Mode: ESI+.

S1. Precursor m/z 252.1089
136.0615:100[C5H6N5+] 190.0921:24 172.0816:21 117.0544:6[C5H9O3+] 131.0188:5 60.0811:3
Call: [M+H]+ of C10H13N5O3; best candidate, uncertain: Deoxyadenosine, Nc1ncnc2c1ncn2C1CC(O)C(CO)O1. RT = 21 s.
Possible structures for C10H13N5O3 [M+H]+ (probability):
0.53 Deoxyadenosine, Nc1ncnc2c1ncn2C1CC(O)C(CO)O1
0.05 5'-deoxyadenosine, CC1OC(n2cnc3c(N)ncnc32)C(O)C1O
0.42 something else

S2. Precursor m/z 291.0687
291.0685:100[C9H16NaO9+ (precursor)] 129.0156:72[C3H6NaO4+] 185.0421:26[C6H10NaO5+] 127.0321:16 154.0432:13 144.1018:6 104.1068:5 174.0385:4 245.0490:4 186.0760:3 201.0249:3[C4H9O9+] 174.1125:3 175.0432:3 263.0549:3 145.0347:3 143.0190:3 60.0812:3 161.0296:2
Call: C9H16NaO9+; most likely C9H16O9 as [M+Na]+. No structure assigned. RT = 22 s.
Possible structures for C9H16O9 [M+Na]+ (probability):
0.09 2-(beta-mannosyl)-glyceric acid, O=C(O)C(CO)OC1OC(CO)C(O)C(O)C1O
0.09 beta-mannosylglycerate, O=C(OC1OC(CO)C(O)C(O)C1O)C(O)CO
0.82 something else

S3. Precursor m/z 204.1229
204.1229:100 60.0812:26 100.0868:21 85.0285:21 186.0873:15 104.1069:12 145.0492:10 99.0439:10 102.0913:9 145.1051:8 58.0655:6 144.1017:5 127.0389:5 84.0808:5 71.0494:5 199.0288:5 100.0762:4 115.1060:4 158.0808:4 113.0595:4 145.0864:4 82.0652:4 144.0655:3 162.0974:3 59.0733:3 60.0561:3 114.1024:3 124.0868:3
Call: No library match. No confident formula. Neutral losses: C2H6O to 158.0808, C3H9N to 145.0492, C2H4O2 to 144.1017, C6H10O4 to 58.0655. Small ions: 158.0808 C7H12NO3+, 145.0864 C7H13O3+, 144.1017 C7H14NO2+, 144.0655 C6H10NO3+, 124.0868 C6H10N3+, 114.1024 C5H12N3+, 113.0595 C6H9O2+, 104.1069 C5H14NO+, 102.0913 C5H12NO+, 100.0868 C4H10N3+, 100.0762 C5H10NO+, 99.0439 C5H7O2+, 85.0285 C4H5O2+, 84.0808 C5H10N+, 82.0652 C5H8N+, 71.0494 C4H7O+, 60.0812 C3H10N+, 58.0655 C3H8N+. Possible markers: 104.1069 (choline), 85.0285 (the acylcarnitine marker), 84.0808 (lysine or pipecolate immonium). RT = 23 s

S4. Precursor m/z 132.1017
86.0964:100[C5H12N+] 86.0601:47[C4H8NO+] 132.1017:36[C6H14NO2+ (precursor)] 68.0498:13[C4H6N+] 100.0242:6 73.0843:5 72.0810:4[C4H10N+] 58.0655:4 90.9032:3
Call: [M+H]+ of C6H13NO2; a weak lead is Leucine, CC(C)CC(N)C(=O)O or something close to it. Class: Carboxylic acids and derivatives. RT = 24 s.
Possible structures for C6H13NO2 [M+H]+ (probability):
0.29 Leucine, CC(C)CC(N)C(=O)O
0.09 Isoleucine, CCC(C)C(N)C(=O)O
0.62 something else

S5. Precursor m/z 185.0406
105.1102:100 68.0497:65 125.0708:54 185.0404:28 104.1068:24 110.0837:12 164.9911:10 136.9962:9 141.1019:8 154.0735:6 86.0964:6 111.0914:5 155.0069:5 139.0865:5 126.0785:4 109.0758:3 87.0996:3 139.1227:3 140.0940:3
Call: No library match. No confident formula. RT = 26 s

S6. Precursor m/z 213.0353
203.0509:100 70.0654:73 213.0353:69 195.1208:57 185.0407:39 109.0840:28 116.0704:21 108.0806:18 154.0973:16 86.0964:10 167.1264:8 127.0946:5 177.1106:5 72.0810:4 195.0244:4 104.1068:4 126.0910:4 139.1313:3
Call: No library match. No confident formula. Neutral losses: CO to 185.0407. RT = 27 s

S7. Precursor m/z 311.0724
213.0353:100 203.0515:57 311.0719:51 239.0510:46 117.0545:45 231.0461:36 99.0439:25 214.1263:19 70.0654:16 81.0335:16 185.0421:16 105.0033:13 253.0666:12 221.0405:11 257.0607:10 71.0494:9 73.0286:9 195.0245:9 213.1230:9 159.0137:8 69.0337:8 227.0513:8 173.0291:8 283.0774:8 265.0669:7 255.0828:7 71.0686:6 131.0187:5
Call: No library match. Tentative formulas, best first: C9H15N2O10+ 0.69. Top candidate: [M+H]+ of C9H14N2O10. Under C9H15N2O10+: peaks explained: 283.0774 C8H15N2O9+, 265.0669 C8H13N2O8+, 257.0607 C6H13N2O9+, 255.0828 C7H15N2O8+, 253.0666 C7H13N2O8+, 239.0510 C6H11N2O8+, 231.0461 C4H11N2O9+, 227.0513 C5H11N2O8+, 221.0405 C6H9N2O7+, 213.0353 C4H9N2O8+, 203.0515 C3H11N2O8+, 195.0245 C4H7N2O7+, 173.0291 C3H9O8+, 159.0137 C2H7O8+, 117.0545 C5H9O3+, 99.0439 C5H7O2+, 81.0335 C5H5O+, 73.0286 C3H5O2+, 71.0494 C4H7O+, 70.0654 C4H8N+, 69.0337 C4H5O+. RT = 29 s

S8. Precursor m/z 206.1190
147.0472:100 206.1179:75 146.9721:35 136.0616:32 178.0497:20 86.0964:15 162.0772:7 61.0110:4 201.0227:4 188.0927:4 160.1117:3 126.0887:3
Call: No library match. No confident formula. Small ions: 86.0964 C5H12N+. RT = 29 s

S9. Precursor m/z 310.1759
213.1231:100[C10H17N2O3+] 70.0653:82[C4H8N+] 310.1757:38[C15H24N3O4+ (precursor)] 126.0548:23[C6H8NO2+] 116.0705:21[C5H10NO2+] 98.0600:17[C5H8NO+] 195.1125:16[C10H15N2O2+] 167.1178:6[C9H15N2O+] 126.0219:5 136.0617:5
Call: Likely Pro-Pro-Pro, O=C(O)C1CCCN1C(=O)C1CCCN1C(=O)C1CCCN1 or a close isomer (C15H23N3O4, [M+H]+). Class: Polypeptides. RT = 32 s.
Possible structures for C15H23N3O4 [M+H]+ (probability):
0.79 Pro-Pro-Pro, O=C(O)C1CCCN1C(=O)C1CCCN1C(=O)C1CCCN1
0.21 something else

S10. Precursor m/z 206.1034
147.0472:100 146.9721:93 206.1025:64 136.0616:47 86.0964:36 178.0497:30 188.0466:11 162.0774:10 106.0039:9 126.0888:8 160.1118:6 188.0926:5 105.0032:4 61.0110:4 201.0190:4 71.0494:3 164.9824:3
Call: Composition C9H12N5O+; not identified further. May be an in-source fragment. RT = 32 s

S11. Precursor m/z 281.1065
281.1064:100[C12H17N4O2S+ (precursor)] 123.0789:90[C6H9N3+•] 122.0712:33[C6H8N3+] 165.0771:13[C7H9N4O+] 136.0756:8[C8H10NO+] 81.0448:7[C4H5N2+] 120.0808:7[C8H10N+]
Call: [M+H]+ of C12H16N4O2S; best candidate, uncertain: Cc1ncc(Cn2c(C)c(CCO)sc2=O)c(N)n1. RT = 34 s.
Possible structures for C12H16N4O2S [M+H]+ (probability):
0.66 Cc1ncc(Cn2c(C)c(CCO)sc2=O)c(N)n1
0.34 something else

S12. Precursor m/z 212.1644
212.1643:100[C12H22NO2+ (precursor)] 194.1173:24 108.0806:16[C7H10N+] 126.0914:5[C7H12NO+] 98.0962:3[C6H12N+] 166.1225:3[C10H16NO+] 176.1070:2 91.0543:2[C7H7+] 138.1273:2[C9H16N+] 107.0007:2 136.0758:2 84.0808:1[C5H10N+] 189.0421:1 109.0760:1 127.0321:1 81.0699:1 69.0701:1
Call: Ion formula probably C12H22NO2+. RT = 35 s

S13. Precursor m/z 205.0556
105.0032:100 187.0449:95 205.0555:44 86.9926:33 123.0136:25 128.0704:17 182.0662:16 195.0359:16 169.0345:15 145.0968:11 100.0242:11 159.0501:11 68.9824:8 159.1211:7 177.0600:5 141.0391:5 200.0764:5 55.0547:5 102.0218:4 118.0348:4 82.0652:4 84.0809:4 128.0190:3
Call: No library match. No confident formula. Neutral losses: H2O to 187.0449, 2 H2O to 169.0345, CH2O2 to 159.0501. RT = 35 s

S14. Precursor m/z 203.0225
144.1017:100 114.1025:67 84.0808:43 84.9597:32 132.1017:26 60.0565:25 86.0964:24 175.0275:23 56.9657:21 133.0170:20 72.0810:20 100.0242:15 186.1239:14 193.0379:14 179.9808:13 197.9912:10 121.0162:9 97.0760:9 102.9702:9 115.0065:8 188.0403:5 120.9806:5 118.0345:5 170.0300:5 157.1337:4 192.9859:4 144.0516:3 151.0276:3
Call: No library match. No confident formula. Neutral losses: CO to 175.0275, C6H10O4 to 56.9657. RT = 36 s

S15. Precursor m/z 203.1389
144.1017:100[C7H14NO2+] 114.1024:68 84.0808:47[C5H10N+] 60.0560:27 132.1017:24[C6H14NO2+] 86.0964:21[C5H12N+] 84.9597:19 72.0810:17[C4H10N+] 100.0242:15 175.0274:15 179.9806:14 186.1234:13 133.0170:13 197.9912:12 56.9657:10 97.0759:9[C5H9N2+] 193.0378:9 188.0403:7 118.0345:6 102.9700:5 170.0299:4 115.0064:4 121.0162:4 120.9810:4 157.1332:4 82.0144:3
Call: C9H19N2O3+; most likely C9H18N2O3 as [M+H]+. No structure assigned. Class: Carboxylic acids and derivatives. RT = 37 s

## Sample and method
Source given for the study: environmental samples
MS platform: Q Exactive
Study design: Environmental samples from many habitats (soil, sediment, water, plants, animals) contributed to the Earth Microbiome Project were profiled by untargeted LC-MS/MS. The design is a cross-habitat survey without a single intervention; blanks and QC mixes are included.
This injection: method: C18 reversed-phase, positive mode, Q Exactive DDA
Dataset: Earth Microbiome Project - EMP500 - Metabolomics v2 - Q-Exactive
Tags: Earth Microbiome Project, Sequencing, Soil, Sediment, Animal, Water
